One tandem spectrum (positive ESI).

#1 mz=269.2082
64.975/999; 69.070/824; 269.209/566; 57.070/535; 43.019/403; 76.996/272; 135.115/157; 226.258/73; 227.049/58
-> Fragments with one fitting formula: 69.070 C5H9+, 57.070 C4H9+. No confident formula. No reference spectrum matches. Elutes at 95.5 min.

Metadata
Organism: Homo sapiens
Acquired on: 6545 Q-TOF LC/MS
Study: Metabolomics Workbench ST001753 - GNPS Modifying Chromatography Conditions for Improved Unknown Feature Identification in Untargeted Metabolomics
